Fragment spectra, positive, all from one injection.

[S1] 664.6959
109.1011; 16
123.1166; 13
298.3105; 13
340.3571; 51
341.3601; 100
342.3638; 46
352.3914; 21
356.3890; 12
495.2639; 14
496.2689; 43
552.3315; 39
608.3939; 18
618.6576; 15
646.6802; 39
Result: Mass differences fit C2H6O to 618.6576. By mass alone: 123.1166 C9H15+, 109.1011 C8H13+. No formula scored well. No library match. Elutes at 69.1 min.

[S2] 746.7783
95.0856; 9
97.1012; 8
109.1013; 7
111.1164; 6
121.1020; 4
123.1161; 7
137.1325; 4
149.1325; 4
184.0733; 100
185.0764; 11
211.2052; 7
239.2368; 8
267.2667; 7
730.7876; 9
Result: By mass alone: 123.1161 C9H15+, 111.1164 C8H15+, 109.1013 C8H13+, 97.1012 C7H13+, 95.0856 C7H11+. No formula scored well. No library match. Elutes at 68.6 min.

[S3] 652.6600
231.1747; 5
280.2997; 4 (C19H38N+)
282.2797; 6 (C18H36NO+)
298.3109; 6 (C19H40NO+)
300.2899; 9 (C18H38NO2+)
310.3107; 70 (C20H40NO+)
324.3608; 7 (C22H46N+)
328.3213; 100 (C20H42NO2+)
352.3929; 7 (C24H50N+)
356.3890; 4 (C23H50NO+)
368.3890; 71 (C24H50NO+)
396.4197; 6 (C26H54NO+)
633.6720; 6
634.6477; 10 (C42H84NO2+)
Result: Probably Cer 42:0;O2, C42H85NO3, as [M+H]+. Confidence 0.83. Elutes at 68.5 min.

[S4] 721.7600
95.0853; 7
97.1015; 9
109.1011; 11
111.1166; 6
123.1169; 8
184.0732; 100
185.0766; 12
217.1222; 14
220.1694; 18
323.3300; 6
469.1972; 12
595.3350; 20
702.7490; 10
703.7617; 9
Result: By mass alone: 123.1169 C9H15+, 111.1166 C8H15+, 109.1011 C8H13+, 97.1015 C7H13+, 95.0853 C7H11+. No formula scored well. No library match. Elutes at 68.7 min.

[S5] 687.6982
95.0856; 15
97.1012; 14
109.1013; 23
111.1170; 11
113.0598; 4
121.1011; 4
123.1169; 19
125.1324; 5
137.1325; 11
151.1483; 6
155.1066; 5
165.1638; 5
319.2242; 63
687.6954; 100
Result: By mass alone: 165.1638 C12H21+, 151.1483 C11H19+, 137.1325 C10H17+, 125.1324 C9H17+, 123.1169 C9H15+, 121.1011 C9H13+, 111.1170 C8H15+, 109.1013 C8H13+, 97.1012 C7H13+, 95.0856 C7H11+. No formula scored well. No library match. Elutes at 68.7 min.

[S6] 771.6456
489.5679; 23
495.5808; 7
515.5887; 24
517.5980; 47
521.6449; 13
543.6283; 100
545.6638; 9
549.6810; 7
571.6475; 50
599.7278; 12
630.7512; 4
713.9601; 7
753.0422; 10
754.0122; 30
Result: The ion is C47H88NaO6+. This scan alone may not settle the call. Elutes at 68.9 min.

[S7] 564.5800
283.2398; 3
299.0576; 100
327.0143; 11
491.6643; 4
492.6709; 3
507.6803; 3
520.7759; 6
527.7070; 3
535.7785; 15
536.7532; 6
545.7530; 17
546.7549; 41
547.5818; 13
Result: Likely inorganic or metal-containing ion. Confidence 0.65. Elutes at 68.8 min.

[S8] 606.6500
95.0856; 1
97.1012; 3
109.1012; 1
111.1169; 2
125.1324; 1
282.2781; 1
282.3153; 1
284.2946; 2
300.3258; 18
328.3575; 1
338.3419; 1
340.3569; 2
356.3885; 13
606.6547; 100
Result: By mass alone: 111.1169 C8H15+, 109.1012 C8H13+, 97.1012 C7H13+, 95.0856 C7H11+. Ranked ion formulas (unconfirmed): C41H84NO+ 0.14. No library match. Elutes at 68.6 min.

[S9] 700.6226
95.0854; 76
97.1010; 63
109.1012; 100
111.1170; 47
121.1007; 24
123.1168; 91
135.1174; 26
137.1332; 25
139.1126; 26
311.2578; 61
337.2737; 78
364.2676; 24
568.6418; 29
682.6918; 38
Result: Ranked ion formulas (unconfirmed): C45H82NO4+ 0.72. Top candidate: [M+NH4]+ of C45H78O4. Under C45H82NO4+: fragment formulas: 337.2737 C21H37O3+, 311.2578 C19H35O3+, 139.1126 C9H15O+, 137.1332 C10H17+, 135.1174 C10H15+, 123.1168 C9H15+, 121.1007 C9H13+, 111.1170 C8H15+, 109.1012 C8H13+, 97.1010 C7H13+, 95.0854 C7H11+. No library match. Elutes at 68.8 min.

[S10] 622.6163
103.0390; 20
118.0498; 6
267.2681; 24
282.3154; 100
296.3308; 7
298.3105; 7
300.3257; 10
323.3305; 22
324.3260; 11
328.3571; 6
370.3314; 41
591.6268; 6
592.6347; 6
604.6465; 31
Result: By mass alone: 118.0498 C4H8NO3+, 103.0390 C4H7O3+. No formula scored well. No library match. Elutes at 69.1 min.

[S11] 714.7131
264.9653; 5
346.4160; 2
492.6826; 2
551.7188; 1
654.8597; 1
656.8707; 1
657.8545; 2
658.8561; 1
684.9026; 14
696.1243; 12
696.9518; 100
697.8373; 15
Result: The ion is C48H92NO2+. This scan alone may not settle the call. Much of the strong signal is not assigned to this ion. Elutes at 68.6 min.

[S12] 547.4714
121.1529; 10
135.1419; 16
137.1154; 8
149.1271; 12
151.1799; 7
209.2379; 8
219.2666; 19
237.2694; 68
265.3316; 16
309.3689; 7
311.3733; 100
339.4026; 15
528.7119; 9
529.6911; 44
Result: The ion is C35H63O4+. This scan alone may not settle the call. Elutes at 69.1 min.

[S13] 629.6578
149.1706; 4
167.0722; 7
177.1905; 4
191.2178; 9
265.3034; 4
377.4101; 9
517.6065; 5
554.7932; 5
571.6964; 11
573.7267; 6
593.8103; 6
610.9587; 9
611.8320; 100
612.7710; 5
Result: Likely inorganic or metal-containing ion. Confidence 0.65. Elutes at 68.5 min.

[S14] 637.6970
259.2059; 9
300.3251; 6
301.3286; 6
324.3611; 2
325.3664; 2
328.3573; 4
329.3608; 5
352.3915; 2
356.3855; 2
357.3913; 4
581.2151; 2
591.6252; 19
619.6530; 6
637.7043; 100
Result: No formula scored well. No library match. Elutes at 69.0 min.

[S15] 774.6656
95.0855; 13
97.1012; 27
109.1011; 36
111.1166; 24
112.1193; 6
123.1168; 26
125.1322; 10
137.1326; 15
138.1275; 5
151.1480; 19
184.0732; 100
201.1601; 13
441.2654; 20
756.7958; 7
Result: By mass alone: 151.1480 C11H19+, 138.1275 C9H16N+, 137.1326 C10H17+, 125.1322 C9H17+, 123.1168 C9H15+, 111.1166 C8H15+, 109.1011 C8H13+, 97.1012 C7H13+, 95.0855 C7H11+. No formula scored well. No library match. Elutes at 69.3 min.

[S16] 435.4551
95.0857; 9 (C7H11+)
97.1012; 6 (C7H13+)
109.1013; 11 (C8H13+)
111.1172; 4 (C8H15+)
113.0963; 3 (C7H13O+)
123.1167; 13 (C9H15+)
125.1313; 4
137.1321; 5 (C10H17+)
151.1485; 5 (C11H19+)
165.1636; 3 (C12H21+)
206.7948; 2
287.3198; 2
346.7572; 2
435.4559; 100 (C30H59O+ (precursor))
Result: C30H59O+; most likely C30H58O as [M+H]+. No structure assigned. Confidence 0.82. Elutes at 69.0 min.
Candidates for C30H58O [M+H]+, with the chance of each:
  0.07 CCCCCCCCCCCCCCCCCCCCCCCC=CCCCC(C)=O (in silico)
  0.05 cyclotriacontanone, O=C1CCCCCCCCCCCCCCCCCCCCCCCCCCCCC1
  0.04 triacont-7-en-11-one, CCCCCCC=CCCC(=O)CCCCCCCCCCCCCCCCCCC
  0.84 not listed

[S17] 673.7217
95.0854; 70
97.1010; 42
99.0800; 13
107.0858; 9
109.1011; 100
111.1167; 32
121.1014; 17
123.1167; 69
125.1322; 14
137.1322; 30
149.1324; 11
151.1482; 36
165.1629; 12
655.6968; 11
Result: Ranked ion formulas (unconfirmed): C47H93O+ 0.63. Top candidate: [M+H]+ of C47H92O. Under C47H93O+: fragment formulas: 165.1629 C12H21+, 151.1482 C11H19+, 149.1324 C11H17+, 137.1322 C10H17+, 125.1322 C9H17+, 123.1167 C9H15+, 121.1014 C9H13+, 111.1167 C8H15+, 109.1011 C8H13+, 107.0858 C8H11+, 99.0800 C6H11O+, 97.1010 C7H13+, 95.0854 C7H11+. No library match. Elutes at 69.4 min.

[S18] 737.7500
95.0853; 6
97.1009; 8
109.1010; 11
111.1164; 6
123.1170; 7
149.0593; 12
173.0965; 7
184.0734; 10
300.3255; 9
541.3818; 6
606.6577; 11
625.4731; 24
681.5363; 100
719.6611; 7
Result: By mass alone: 123.1170 C9H15+, 111.1164 C8H15+, 109.1010 C8H13+, 97.1009 C7H13+, 95.0853 C7H11+. No formula scored well. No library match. Elutes at 68.4 min.

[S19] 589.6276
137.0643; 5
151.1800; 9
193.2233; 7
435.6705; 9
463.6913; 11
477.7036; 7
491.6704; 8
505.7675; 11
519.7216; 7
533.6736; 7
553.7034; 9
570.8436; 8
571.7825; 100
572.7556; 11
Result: Likely inorganic or metal-containing ion. Confidence 0.65. Elutes at 69.0 min.

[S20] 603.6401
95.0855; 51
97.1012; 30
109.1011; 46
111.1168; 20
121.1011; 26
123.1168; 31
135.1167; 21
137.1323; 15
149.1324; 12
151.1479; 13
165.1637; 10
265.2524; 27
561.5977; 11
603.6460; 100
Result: Ranked ion formulas (unconfirmed): C42H83O+ 0.52. Top candidate: [M+H]+ of C42H82O. Under C42H83O+: fragments: 561.5977 C39H77O+, 265.2524 C18H33O+, 165.1637 C12H21+, 151.1479 C11H19+, 149.1324 C11H17+, 137.1323 C10H17+, 135.1167 C10H15+, 123.1168 C9H15+, 121.1011 C9H13+, 111.1168 C8H15+, 109.1011 C8H13+, 97.1012 C7H13+, 95.0855 C7H11+. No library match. Elutes at 68.6 min.

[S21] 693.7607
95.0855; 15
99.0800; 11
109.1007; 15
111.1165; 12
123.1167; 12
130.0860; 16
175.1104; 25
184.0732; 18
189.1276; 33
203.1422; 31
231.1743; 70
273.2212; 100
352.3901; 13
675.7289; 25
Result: By mass alone: 123.1167 C9H15+, 111.1165 C8H15+, 109.1007 C8H13+, 95.0855 C7H11+. Ranked ion formulas (unconfirmed): C46H97N2O+ 0.21. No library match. Elutes at 68.6 min.

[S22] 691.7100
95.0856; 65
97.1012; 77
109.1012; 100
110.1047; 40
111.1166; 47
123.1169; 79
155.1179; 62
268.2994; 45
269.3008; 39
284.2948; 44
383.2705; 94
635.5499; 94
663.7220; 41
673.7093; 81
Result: By mass alone: 123.1169 C9H15+, 111.1166 C8H15+, 109.1012 C8H13+, 97.1012 C7H13+, 95.0856 C7H11+. No formula scored well. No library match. Elutes at 69.1 min.

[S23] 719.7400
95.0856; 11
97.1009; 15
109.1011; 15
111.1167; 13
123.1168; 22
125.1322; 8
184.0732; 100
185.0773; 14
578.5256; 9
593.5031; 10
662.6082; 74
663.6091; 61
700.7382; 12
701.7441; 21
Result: By mass alone: 125.1322 C9H17+, 123.1168 C9H15+, 111.1167 C8H15+, 109.1011 C8H13+, 97.1009 C7H13+, 95.0856 C7H11+. No formula scored well. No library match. Elutes at 68.5 min.

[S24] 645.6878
95.0856; 13 (C7H11+)
97.1013; 11 (C7H13+)
99.0805; 7 (C6H11O+)
109.1012; 19 (C8H13+)
111.1170; 9 (C8H15+)
113.0960; 3 (C7H13O+)
123.1168; 20 (C9H15+)
125.1325; 4 (C9H17+)
127.1115; 2 (C8H15O+)
137.1324; 9 (C10H17+)
141.1272; 3 (C9H17O+)
151.1482; 7 (C11H19+)
165.1637; 4 (C12H21+)
645.6943; 100 (C45H89O+ (precursor))
Result: Best ion formula, uncertain: C45H89O+. Confidence 0.56. Elutes at 68.6 min.

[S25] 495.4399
95.0855; 85 (C7H11+)
97.1012; 21 (C7H13+)
109.1011; 60 (C8H13+)
111.1168; 14 (C8H15+)
123.1168; 32 (C9H15+)
137.1324; 13 (C10H17+)
141.1272; 5 (C9H17O+)
183.1743; 15 (C12H23O+)
193.1953; 5 (C14H25+)
211.2057; 30 (C14H27O+)
239.2366; 7 (C16H31O+)
383.1406; 8
439.2035; 15
495.4400; 100 (C31H59O4+ (precursor))
Result: Best ion formula, uncertain: C31H59O4+. Elutes at 68.8 min.

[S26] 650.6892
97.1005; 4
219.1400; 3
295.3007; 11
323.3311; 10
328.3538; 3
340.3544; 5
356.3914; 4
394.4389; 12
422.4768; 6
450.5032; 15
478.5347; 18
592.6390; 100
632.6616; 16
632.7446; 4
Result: Ranked ion formulas (unconfirmed): C42H88N3O+ 0.11. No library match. Elutes at 68.6 min.

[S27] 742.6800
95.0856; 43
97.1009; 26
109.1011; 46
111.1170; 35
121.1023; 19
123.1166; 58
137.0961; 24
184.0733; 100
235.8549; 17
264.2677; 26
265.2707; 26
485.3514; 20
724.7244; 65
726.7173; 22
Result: By mass alone: 123.1166 C9H15+, 111.1170 C8H15+, 109.1011 C8H13+, 97.1009 C7H13+, 95.0856 C7H11+. No formula scored well. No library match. Elutes at 68.9 min.

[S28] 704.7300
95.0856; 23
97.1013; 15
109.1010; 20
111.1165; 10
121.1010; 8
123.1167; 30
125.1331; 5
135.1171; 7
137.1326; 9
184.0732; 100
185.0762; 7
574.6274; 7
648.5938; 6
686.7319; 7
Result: By mass alone: 137.1326 C10H17+, 135.1171 C10H15+, 125.1331 C9H17+, 123.1167 C9H15+, 121.1010 C9H13+, 111.1165 C8H15+, 109.1010 C8H13+, 97.1013 C7H13+, 95.0856 C7H11+. No formula scored well. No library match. Elutes at 68.9 min.

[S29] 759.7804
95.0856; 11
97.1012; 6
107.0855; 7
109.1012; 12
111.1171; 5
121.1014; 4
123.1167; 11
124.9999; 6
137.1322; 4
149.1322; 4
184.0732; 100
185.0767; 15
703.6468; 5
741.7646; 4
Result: By mass alone: 123.1167 C9H15+, 111.1171 C8H15+, 109.1012 C8H13+, 107.0855 C8H11+, 97.1012 C7H13+, 95.0856 C7H11+. No formula scored well. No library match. Elutes at 69.1 min.

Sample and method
Organism or sample type: Homo sapiens
Acquired on: LTQ Orbitrap Velos
This injection: material: primary human airway epithelial cells; time: 36 h; treatment: mock infection; method: lipidomics LC-MS/MS positive mode, HSS T3 column, LTQ Orbitrap Velos
Dataset: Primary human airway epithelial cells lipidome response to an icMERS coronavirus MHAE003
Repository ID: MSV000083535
